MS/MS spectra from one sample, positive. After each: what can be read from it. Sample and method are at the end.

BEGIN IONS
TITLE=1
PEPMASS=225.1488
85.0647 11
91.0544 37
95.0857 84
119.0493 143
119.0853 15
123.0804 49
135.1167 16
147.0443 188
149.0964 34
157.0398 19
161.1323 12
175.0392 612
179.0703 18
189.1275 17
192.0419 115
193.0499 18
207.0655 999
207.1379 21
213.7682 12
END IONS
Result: The ion is C13H21O3+. This ion alone may not settle the call. Much of the strong signal is not assigned to this ion. The spectrum may be mixed. Elutes at 173 s. CE 30.

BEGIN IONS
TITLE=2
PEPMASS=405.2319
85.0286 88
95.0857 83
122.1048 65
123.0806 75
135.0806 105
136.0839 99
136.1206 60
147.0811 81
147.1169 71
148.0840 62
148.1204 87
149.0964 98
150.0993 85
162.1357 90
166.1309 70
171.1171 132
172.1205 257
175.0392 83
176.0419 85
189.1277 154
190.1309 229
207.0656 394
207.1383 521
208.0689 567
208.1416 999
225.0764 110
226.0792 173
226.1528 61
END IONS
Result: The ion is C19H34NO8+. What was isolated is the M+1 isotope of that ion. Elutes at 173 s. CE 30.

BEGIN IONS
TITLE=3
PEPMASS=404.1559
85.0285 72 C4H5O2+
95.0857 78 C7H11+
105.0702 36
107.0856 48 C8H11+
113.0599 32
119.0858 50 C9H11+
121.1013 81 C9H13+
123.0807 110 C8H11O+
123.1168 52 C9H15+
131.0856 52 C10H11+
135.0805 129 C9H11O+
135.1168 59 C10H15+
147.0807 87 C10H11O+
147.1169 105 C11H15+
149.0964 120 C10H13O+
151.0758 44 C9H11O2+
156.0938 32
161.1327 101 C12H17+
163.1124 31
165.1276 157 C11H17O+
171.1171 233 C13H15+
175.0391 164 C10H7O3+
179.1434 79 C12H19O+
189.1276 289 C13H17O+
207.0656 751 C11H11O4+ loss of C6H15NO6
207.1382 999 C13H19O2+ loss of C4H7NO8
225.0760 222 C11H13O5+ loss of C6H13NO5
225.1486 67 C13H21O3+ loss of C4H5NO7
END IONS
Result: [M+NH4]+ of C17H22O10; a weak lead is Sinapic acid O-glucoside, COc1cc(C=CC(=O)O)cc(OC)c1OC1OC(CO)C(O)C(O)C1O or something close to it. The spectrum may be mixed. Elutes at 174 s. CE 30.
Structure candidates for C17H22O10 [M+NH4]+, most likely first: Sinapic acid O-glucoside, COc1cc(C=CC(=O)O)cc(OC)c1OC1OC(CO)C(O)C(O)C1O, p=0.25; Sinapoylhexoside, COc1cc(C=CC(=O)OC2OC(CO)C(O)C(O)C2O)cc(OC)c1O, p=0.24; other, p=0.51

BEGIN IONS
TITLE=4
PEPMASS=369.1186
69.0337 81 C4H5O+
85.0285 41 C4H5O2+
95.0857 16
97.0286 50 C5H5O2+
109.0288 15
119.0493 52 C8H7O+
119.0858 11
123.0810 11
123.1170 15
127.0391 55 C6H7O3+
147.0443 78 C9H7O2+
147.0808 11
147.1169 12
149.0961 33
151.0758 18
161.1330 12
163.1120 17
165.1275 18
171.1169 15
175.0393 375 C10H7O3+ loss of C7H14O6
189.1277 60 C13H17O+ loss of C4H4O8
191.1433 21
193.1228 13
207.0656 999 C11H11O4+ loss of C6H10O5
207.1381 70 C13H19O2+ loss of C4H2O7
225.0763 19
351.1089 26
369.1189 40 precursor
END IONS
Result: [M+H-H2O]+ of C17H22O10; a weak lead is Sinapoylhexoside, COc1cc(C=CC(=O)OC2OC(CO)C(O)C(O)C2O)cc(OC)c1O or something close to it. Class: Cinnamic acids and derivatives. Elutes at 174 s. CE 30.
Structure candidates for C17H22O10 [M+H-H2O]+, most likely first: Sinapoylhexoside, COc1cc(C=CC(=O)OC2OC(CO)C(O)C(O)C2O)cc(OC)c1O, p=0.28; COc1cc(C=CC(=O)OC(C=O)C(O)C(O)C(O)CO)cc(OC)c1O, p=0.07; COc1cc(C=CC(=O)OC2C(O)OC(CO)C(O)C2O)cc(OC)c1O (in silico), p=0.03; other, p=0.62

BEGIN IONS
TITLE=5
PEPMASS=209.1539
55.0546 385 C4H7+ loss of C9H14O2
81.0701 136 C6H9+ loss of C7H12O2
83.0493 722 C5H7O+ loss of C8H14O
83.0857 376 C6H11+ loss of C7H10O2
95.0494 247 C6H7O+ loss of C7H14O
95.0856 310 C7H11+ loss of C6H10O2
96.0889 152
97.0650 201 C6H9O+ loss of C7H12O
107.0856 267 C8H11+ loss of C5H10O2
109.0650 483 C7H9O+ loss of C6H12O
109.1013 287 C8H13+ loss of C5H8O2
121.1015 278 C9H13+ loss of C4H8O2
123.0807 152 C8H11O+ loss of C5H10O
123.1171 139 C9H15+ loss of C4H6O2
124.0839 127
125.0962 229 C8H13O+ loss of C5H8O
131.0858 240 C10H11+ loss of C3H10O2
133.1013 393 C10H13+ loss of C3H8O2
135.0806 126 C9H11O+ loss of C4H10O
149.0966 213 C10H13O+ loss of C3H8O
149.1336 154 C11H17+ loss of C2H4O2
151.1126 539 C10H15O+ loss of C3H6O
153.0913 302 C9H13O2+ loss of C4H8
167.1435 999 C11H19O+ loss of C2H2O
173.1331 241 C13H17+ loss of 2 H2O
177.0436 145
191.1449 243
209.1547 941 precursor
END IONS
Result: Likely formula C13H20O2 ([M+H]+, ion C13H21O2+). Elutes at 175 s. CE 30.
Structure candidates for C13H20O2 [M+H]+, most likely first: 3,5,5-trimethyl-4-(3-oxobutyl)cyclohex-2-en-1-one, CC(=O)CCC1C(C)=CC(=O)CC1(C)C, p=0.08; CC(=O)C=CC12OC1(C)CCCC2(C)C, p=0.03; other, p=0.89

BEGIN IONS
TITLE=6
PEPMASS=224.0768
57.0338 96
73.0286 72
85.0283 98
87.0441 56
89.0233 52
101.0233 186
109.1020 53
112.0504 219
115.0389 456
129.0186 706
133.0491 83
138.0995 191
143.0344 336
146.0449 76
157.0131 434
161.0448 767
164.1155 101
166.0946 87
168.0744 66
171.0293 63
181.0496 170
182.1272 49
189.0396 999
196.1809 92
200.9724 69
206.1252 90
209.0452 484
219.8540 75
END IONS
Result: Losses from the precursor: H2O + NH3 to 189.0396. Fragments with one fitting formula: 161.0448 C6H9O5+, 146.0449 C5H8NO4+, 115.0389 C5H7O3+, 112.0504 C4H6N3O+, 101.0233 C4H5O3+, 89.0233 C3H5O3+, 87.0441 C4H7O2+, 85.0283 C4H5O2+, 73.0286 C3H5O2+, 57.0338 C3H5O+. No formula scored well. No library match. Elutes at 175 s. CE 30.

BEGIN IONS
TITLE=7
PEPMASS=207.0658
67.0544 100 C5H7+ loss of C6H4O4
85.0650 152
91.0544 113 C7H7+ loss of C4H4O4
93.0701 50 C7H9+ loss of C4H2O4
95.0857 999
105.0701 73 C8H9+ loss of C3H2O4
107.0856 152 C8H11+ loss of C3O4
113.0598 110
119.0493 281 C8H7O+ loss of C3H4O3
119.0857 186 C9H11+ loss of C2O4
121.1012 139
123.0806 823 C8H11O+ loss of C3O3
123.1170 56
135.1169 91
137.0964 51
147.0442 312 C9H7O2+ loss of C2H4O2
147.0805 59
147.1170 143
149.0963 453
151.1484 77
161.1326 257
165.1275 163
171.1174 42
175.0392 621 C10H7O3+ loss of CH4O
179.1430 59
189.1276 258
192.0418 107 C10H8O4+•
207.0656 414 precursor
END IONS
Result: The ion is C11H11O4+. The spectrum may be mixed. Elutes at 175 s. CE 30.

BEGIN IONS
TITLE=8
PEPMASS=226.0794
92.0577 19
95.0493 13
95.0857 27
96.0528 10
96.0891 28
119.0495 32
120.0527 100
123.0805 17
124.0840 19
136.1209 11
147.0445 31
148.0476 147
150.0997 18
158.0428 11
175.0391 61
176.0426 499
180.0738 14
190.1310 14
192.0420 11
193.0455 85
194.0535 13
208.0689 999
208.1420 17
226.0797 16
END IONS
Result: The ion is C11H13O5+. What was isolated is the M+1 isotope of that ion. Elutes at 175 s. CE 30.

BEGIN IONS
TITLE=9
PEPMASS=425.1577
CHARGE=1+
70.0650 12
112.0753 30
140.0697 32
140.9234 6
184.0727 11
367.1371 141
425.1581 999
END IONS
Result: The ion is C22H26NaO7+. This scan alone may not settle the call. Elutes at 176 s. CE 30.

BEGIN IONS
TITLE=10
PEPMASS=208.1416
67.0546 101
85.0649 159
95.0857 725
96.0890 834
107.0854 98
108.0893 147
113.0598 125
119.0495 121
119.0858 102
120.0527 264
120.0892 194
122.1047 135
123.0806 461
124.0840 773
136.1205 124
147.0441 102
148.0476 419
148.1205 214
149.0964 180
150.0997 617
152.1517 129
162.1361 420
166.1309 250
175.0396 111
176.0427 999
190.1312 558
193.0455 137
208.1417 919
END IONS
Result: The ion is C13H19O2+. What was isolated is the M+1 isotope of that ion. Elutes at 176 s. CE 30.

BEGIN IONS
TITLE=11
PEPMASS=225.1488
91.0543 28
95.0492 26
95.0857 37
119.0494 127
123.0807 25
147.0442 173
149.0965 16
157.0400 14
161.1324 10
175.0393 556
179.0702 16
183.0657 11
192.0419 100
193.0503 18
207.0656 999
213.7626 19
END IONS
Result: The ion is C13H21O3+. This ion alone may not settle the call. Much of the strong signal is not assigned to this ion. The spectrum may be mixed. Elutes at 176 s. CE 30.

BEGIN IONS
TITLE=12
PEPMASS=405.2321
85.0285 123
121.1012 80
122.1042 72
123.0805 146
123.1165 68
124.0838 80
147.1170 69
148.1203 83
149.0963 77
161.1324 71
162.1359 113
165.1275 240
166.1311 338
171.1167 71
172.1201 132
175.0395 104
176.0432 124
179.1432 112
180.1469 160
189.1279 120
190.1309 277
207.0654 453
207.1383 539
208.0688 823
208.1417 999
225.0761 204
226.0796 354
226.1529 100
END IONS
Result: The ion is C19H34NO8+. What was isolated is the M+1 isotope of that ion. Elutes at 176 s. CE 30.

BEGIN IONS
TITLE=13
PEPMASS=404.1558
83.0491 32
85.0286 110 C4H5O2+
95.0857 41 C7H11+
107.0857 47 C8H11+
109.0650 54 C7H9O+
119.0859 35
121.1014 132 C9H13+
123.0806 175 C8H11O+
123.1169 74 C9H15+
131.0861 28
135.0807 61 C9H11O+
135.1170 60 C10H15+
137.0963 69 C9H13O+
147.0444 30
147.0807 47 C10H11O+
147.1168 106 C11H15+
149.0963 99 C10H13O+
151.0755 42 C9H11O2+
161.1327 119 C12H17+
165.1276 436 C11H17O+
171.1170 123 C13H15+
175.0392 217 C10H7O3+
179.1432 186 C12H19O+
189.1277 236 C13H17O+
207.0655 999 C11H11O4+ loss of C6H15NO6
207.1381 622 C13H19O2+ loss of C4H7NO8
225.0760 293 C11H13O5+ loss of C6H13NO5
225.1489 70 C13H21O3+ loss of C4H5NO7
END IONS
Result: [M+NH4]+ of C17H22O10; a weak lead is Sinapic acid O-glucoside, COc1cc(C=CC(=O)O)cc(OC)c1OC1OC(CO)C(O)C(O)C1O or something close to it. The spectrum may be mixed. Elutes at 178 s. CE 30.
Structure candidates for C17H22O10 [M+NH4]+, most likely first: Sinapic acid O-glucoside, COc1cc(C=CC(=O)O)cc(OC)c1OC1OC(CO)C(O)C(O)C1O, p=0.38; Sinapoylhexoside, COc1cc(C=CC(=O)OC2OC(CO)C(O)C(O)C2O)cc(OC)c1O, p=0.17; other, p=0.45

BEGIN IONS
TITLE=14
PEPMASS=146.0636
55.0546 746 C4H7+ loss of C2H5NOS
60.0811 917 C3H10N+ loss of C3H2OS
61.0109 767 C2H5S+ loss of C4H7NO
62.9291 103
65.0058 173 CH5OS+ loss of C5H7N
66.9135 82
69.0701 429 C5H9+ loss of CH3NOS
70.0653 94 C4H8N+ loss of C2H4OS
75.0266 93 C3H7S+ loss of C3H5NO
81.0337 165 C5H5O+ loss of CH7NS
82.0651 595 C5H8N+ loss of CH4OS
86.0601 88 C4H8NO+ loss of C2H4S
87.0263 528 C4H7S+ loss of C2H5NO
98.0599 326 C5H8NO+ loss of CH4S
101.0420 517 C5H9S+ loss of CH3NO
118.0605 950
121.9663 476
122.9699 171
146.0627 999 precursor
END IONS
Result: The ion is C6H12NOS+. Elutes at 178 s. CE 30.

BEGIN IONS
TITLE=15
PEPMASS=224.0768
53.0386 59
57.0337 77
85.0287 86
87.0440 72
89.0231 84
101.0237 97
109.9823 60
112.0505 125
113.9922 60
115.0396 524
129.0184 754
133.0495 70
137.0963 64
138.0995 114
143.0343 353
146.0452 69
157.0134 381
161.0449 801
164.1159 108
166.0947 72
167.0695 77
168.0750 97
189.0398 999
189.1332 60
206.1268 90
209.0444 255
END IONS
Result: Losses from the precursor: H2O + NH3 to 189.0398. Fragments with one fitting formula: 161.0449 C6H9O5+, 146.0452 C5H8NO4+, 133.0495 C5H9O4+, 115.0396 C5H7O3+, 112.0505 C4H6N3O+, 101.0237 C4H5O3+, 89.0231 C3H5O3+, 87.0440 C4H7O2+, 85.0287 C4H5O2+, 57.0337 C3H5O+. No formula scored well. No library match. Elutes at 178 s. CE 30.

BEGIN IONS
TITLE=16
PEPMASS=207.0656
67.0544 70 C5H7+ loss of C6H4O4
85.0650 142
91.0543 99 C7H7+ loss of C4H4O4
95.0857 751
105.0699 54 C8H9+ loss of C3H2O4
107.0856 123 C8H11+ loss of C3O4
109.0649 41 C7H9O+ loss of C4H2O3
113.0600 93
119.0493 329 C8H7O+ loss of C3H4O3
119.0856 157 C9H11+ loss of C2O4
121.1011 134
123.0806 736 C8H11O+ loss of C3O3
135.1169 95
137.0962 71
147.0442 375 C9H7O2+ loss of C2H4O2
147.0807 53
147.1170 150
149.0963 568
151.1479 68
157.0396 42
161.1326 257
165.1277 205
171.1173 69
175.0392 999 C10H7O3+ loss of CH4O
179.1431 53
189.1277 356
192.0417 142 C10H8O4+•
207.0655 624 precursor
END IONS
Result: [M+H-H2O]+ of C11H12O5; probably Sinapic acid, COc1cc(C=CC(=O)O)cc(OC)c1O or a near isomer. The spectrum may be mixed. Elutes at 179 s. CE 30.
Structure candidates for C11H12O5 [M+H-H2O]+, most likely first: Sinapic acid, COc1cc(C=CC(=O)O)cc(OC)c1O, p=0.28; 3-(4-hydroxy-2,5-dimethoxyphenyl)prop-2-enoic acid, COc1cc(C=CC(=O)O)c(OC)cc1O, p=0.04; other, p=0.68

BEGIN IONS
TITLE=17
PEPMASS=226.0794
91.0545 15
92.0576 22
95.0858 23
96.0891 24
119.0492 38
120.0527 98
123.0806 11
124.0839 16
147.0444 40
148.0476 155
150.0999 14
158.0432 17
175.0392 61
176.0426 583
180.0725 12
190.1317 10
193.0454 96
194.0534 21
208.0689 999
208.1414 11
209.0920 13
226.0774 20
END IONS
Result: The ion is C11H13O5+. What was isolated is the M+1 isotope of that ion. Elutes at 179 s. CE 30.

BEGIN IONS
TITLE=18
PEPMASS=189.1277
55.0182 45 C3H3O+ loss of C10H14
57.0338 87 C3H5O+ loss of C10H12
69.0337 78 C4H5O+ loss of C9H12
71.0129 38
73.0286 32
87.0442 50
89.0236 18
101.0235 142
105.0700 42 C8H9+ loss of C5H8O
114.0551 21
115.0391 175
119.0857 86 C9H11+ loss of C4H6O
129.0182 81
131.0856 48 C10H11+ loss of C3H6O
133.1013 36 C10H13+ loss of C3H4O
143.0343 21
145.1011 27 C11H13+ loss of C2H4O
147.0805 78 C10H11O+ loss of C3H6
147.1168 126 C11H15+ loss of C2H2O
156.0937 29 C12H12+•
157.0133 166
161.0964 39 C11H13O+ loss of C2H4
161.1326 168 C12H17+ loss of CO
165.0216 120
171.1172 141 C13H15+ loss of H2O
174.1041 92 C12H14O+•
175.0242 26
189.1276 999 precursor
END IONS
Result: The ion is C13H17O+. Elutes at 179 s. CE 30.

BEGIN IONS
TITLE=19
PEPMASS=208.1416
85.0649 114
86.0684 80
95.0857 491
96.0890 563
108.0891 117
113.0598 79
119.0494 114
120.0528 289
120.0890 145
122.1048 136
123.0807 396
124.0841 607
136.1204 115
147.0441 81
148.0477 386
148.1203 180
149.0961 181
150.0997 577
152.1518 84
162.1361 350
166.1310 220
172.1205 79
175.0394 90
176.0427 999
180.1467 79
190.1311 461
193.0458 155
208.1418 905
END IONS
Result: The ion is C13H19O2+. What was isolated is the M+1 isotope of that ion. Elutes at 180 s. CE 30.

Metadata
Sample origin: Arabidopsis thaliana
Mass spectrometer: Thermo Q Exactive HF hybrid Orbitrap
Material: plant tissue
Method: HILIC amide, positive mode
Project: Arabidopsis Nit1 knockout metabolomics
Accession: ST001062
